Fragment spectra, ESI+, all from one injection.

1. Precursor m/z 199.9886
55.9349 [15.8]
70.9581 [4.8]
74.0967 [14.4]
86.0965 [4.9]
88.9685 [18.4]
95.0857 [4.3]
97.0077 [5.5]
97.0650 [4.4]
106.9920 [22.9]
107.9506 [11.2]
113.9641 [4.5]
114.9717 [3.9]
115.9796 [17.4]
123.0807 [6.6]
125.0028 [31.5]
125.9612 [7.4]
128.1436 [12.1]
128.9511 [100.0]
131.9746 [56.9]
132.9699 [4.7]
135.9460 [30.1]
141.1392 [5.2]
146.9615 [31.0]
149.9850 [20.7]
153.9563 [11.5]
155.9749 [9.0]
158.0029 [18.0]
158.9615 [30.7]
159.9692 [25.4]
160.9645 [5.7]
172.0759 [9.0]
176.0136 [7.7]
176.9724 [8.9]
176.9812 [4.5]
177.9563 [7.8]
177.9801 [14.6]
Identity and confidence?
Likely inorganic or metal-containing ion. RT = 2.5 min

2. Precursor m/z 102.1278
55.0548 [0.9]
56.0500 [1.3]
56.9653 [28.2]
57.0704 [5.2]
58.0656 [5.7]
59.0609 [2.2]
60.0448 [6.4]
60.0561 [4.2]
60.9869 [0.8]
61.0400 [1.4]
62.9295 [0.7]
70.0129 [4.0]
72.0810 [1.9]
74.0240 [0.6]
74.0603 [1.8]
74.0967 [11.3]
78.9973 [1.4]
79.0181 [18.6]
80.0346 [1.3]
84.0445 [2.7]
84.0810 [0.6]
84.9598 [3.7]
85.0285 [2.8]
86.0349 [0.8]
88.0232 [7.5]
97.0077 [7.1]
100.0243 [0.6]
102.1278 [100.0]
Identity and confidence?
C6H16N+; most likely C6H15N as [M+H]+. No structure assigned. RT = 2.5 min

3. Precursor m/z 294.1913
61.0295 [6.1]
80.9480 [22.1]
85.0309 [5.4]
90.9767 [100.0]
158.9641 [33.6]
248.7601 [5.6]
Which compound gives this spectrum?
Likely inorganic or metal-containing ion. RT = 2.7 min

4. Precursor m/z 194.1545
58.0656 [7.8] [C3H8N+ (loss of C9H12O)]
73.0287 [3.0]
82.9333 [3.3]
83.9299 [9.3]
85.9455 [7.3]
89.0598 [23.4]
93.0700 [2.9]
102.9481 [2.6]
107.0858 [6.8] [C8H11+ (loss of C4H9NO)]
109.1015 [2.8]
109.9589 [5.0]
113.9640 [14.3]
119.9511 [4.4]
125.9646 [7.9]
126.9723 [8.4]
130.0172 [10.3]
131.9512 [9.0]
131.9743 [3.6]
133.0864 [6.2]
135.0444 [19.6]
135.1171 [100.0] [C10H15+ (loss of C2H5NO)]
136.0480 [3.8]
136.1207 [8.9]
138.0667 [4.3]
141.9707 [7.7]
142.9786 [6.6]
144.9830 [2.9]
149.0601 [6.2]
149.9619 [12.2]
153.0913 [3.0]
154.9668 [4.3]
156.9577 [2.6]
159.9870 [2.6]
170.9729 [13.3]
172.9779 [9.9]
194.1542 [7.2] [C12H20NO+ (precursor)]
Best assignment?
Tentative composition C12H20NO+. The call may need more than this one scan. RT = 3.0 min

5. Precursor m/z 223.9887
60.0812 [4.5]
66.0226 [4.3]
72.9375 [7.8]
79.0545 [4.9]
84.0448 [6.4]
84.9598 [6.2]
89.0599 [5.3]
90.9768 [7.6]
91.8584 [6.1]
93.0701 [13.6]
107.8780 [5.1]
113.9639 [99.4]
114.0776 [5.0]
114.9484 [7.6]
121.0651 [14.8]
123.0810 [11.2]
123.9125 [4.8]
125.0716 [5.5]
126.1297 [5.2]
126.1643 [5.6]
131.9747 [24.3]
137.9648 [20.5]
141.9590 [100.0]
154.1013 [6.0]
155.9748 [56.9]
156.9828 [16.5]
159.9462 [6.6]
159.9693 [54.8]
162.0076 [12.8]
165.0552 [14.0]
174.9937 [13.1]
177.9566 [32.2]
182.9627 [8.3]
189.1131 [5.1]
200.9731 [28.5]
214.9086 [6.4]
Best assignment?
Likely inorganic or metal-containing ion. RT = 3.1 min

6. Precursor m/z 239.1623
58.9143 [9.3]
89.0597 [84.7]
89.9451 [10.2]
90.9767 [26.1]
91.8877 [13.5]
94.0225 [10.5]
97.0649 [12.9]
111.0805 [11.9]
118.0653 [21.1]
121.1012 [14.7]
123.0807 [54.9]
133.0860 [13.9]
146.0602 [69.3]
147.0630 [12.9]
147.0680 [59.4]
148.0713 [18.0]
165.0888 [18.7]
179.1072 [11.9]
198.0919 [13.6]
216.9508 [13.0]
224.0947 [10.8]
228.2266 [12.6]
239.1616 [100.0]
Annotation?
Fragments with one fitting formula: 133.0860 C6H13O3+, 121.1012 C9H13+, 111.0805 C7H11O+, 89.0597 C4H9O2+. RT = 3.2 min

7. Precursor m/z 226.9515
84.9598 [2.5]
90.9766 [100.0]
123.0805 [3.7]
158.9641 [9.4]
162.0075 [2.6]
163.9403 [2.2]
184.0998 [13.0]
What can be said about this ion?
Likely inorganic or metal-containing ion. RT = 3.2 min

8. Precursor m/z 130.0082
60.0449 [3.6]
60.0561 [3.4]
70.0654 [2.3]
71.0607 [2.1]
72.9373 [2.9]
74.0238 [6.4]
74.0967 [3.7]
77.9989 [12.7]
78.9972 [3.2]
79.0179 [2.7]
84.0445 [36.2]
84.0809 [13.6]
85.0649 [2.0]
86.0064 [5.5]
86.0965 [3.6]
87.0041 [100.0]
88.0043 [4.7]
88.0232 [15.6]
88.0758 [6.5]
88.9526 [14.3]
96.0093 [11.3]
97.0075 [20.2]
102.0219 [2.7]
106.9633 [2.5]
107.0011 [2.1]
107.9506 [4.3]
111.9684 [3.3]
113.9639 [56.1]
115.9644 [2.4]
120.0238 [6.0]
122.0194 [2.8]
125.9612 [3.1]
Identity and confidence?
No confident match or formula. RT = 3.4 min

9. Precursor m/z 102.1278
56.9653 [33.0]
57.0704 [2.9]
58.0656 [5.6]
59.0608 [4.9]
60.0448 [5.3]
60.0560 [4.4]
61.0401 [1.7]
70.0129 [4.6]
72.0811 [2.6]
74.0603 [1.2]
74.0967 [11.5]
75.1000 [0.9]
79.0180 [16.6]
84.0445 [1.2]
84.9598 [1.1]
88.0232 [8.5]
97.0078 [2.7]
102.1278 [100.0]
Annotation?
C6H16N+; most likely C6H15N as [M+H]+. No structure assigned. RT = 3.4 min

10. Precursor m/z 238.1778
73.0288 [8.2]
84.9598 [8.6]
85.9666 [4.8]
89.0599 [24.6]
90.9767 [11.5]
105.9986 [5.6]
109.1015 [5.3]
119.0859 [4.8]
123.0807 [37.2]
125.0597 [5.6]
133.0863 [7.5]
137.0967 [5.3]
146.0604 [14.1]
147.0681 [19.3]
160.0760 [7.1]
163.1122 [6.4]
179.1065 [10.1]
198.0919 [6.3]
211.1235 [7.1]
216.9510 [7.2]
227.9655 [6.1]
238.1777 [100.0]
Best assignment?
Ion formula C12H25NNaO2+; adduct and structure open. This ion alone may not settle the call. RT = 3.6 min

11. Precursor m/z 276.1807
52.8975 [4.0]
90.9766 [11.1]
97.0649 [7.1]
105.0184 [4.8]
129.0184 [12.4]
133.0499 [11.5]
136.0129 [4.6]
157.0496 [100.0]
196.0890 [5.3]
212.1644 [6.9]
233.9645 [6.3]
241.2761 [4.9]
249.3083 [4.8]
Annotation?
Fragments with one fitting formula: 133.0499 C5H9O4+, 97.0649 C6H9O+. RT = 3.6 min

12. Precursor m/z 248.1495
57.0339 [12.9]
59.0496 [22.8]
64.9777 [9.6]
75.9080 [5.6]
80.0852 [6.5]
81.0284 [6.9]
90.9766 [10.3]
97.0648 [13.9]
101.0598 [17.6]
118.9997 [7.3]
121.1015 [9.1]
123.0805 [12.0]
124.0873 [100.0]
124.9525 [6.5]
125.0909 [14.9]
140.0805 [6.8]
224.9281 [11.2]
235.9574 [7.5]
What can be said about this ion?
Tentative composition C11H22NO5+. This scan alone may not settle the call. RT = 3.6 min

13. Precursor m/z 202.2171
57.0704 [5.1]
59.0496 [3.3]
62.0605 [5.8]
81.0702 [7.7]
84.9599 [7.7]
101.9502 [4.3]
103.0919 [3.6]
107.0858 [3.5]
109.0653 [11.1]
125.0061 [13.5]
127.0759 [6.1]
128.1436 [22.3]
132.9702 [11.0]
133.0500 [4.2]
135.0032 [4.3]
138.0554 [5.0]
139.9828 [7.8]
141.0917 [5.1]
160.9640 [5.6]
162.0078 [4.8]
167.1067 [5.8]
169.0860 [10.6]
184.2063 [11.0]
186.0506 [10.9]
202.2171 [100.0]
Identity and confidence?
Tentative composition C12H28NO+. RT = 3.7 min

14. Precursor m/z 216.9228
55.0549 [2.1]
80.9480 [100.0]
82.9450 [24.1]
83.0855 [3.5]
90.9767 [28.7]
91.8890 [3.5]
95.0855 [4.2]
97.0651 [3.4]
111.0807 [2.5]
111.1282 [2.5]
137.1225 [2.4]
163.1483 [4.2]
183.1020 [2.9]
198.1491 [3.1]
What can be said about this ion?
Likely salt cluster ion: C2O2ClF3Na3+. RT = 4.2 min

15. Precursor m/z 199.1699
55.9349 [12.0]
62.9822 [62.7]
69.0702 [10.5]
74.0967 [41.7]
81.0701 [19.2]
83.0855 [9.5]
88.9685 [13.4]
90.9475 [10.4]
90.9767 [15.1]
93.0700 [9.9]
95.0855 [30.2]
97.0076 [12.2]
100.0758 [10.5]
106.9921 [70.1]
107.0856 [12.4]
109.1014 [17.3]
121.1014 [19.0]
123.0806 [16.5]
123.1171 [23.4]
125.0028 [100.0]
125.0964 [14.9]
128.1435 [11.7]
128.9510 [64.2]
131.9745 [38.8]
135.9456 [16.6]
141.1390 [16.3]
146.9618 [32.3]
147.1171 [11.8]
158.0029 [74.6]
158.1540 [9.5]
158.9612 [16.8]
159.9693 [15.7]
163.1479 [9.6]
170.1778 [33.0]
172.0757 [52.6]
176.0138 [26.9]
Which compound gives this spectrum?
C12H23O2+; most likely C12H22O2 as [M+H]+. No structure assigned. Much of the strong signal is not assigned to this ion. RT = 4.3 min

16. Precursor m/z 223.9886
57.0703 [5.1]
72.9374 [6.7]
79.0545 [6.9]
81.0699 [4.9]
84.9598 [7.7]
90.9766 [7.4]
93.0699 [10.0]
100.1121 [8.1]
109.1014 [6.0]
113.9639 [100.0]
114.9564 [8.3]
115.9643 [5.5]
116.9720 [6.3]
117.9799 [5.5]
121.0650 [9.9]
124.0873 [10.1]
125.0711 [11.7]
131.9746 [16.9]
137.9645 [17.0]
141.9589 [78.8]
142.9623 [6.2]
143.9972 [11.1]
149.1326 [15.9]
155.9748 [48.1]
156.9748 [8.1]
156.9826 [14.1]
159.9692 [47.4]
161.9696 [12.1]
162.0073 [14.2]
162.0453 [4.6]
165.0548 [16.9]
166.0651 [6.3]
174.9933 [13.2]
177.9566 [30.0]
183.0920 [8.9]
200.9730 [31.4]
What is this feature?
Likely inorganic or metal-containing ion. RT = 4.7 min

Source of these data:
Run details: a blank or control run
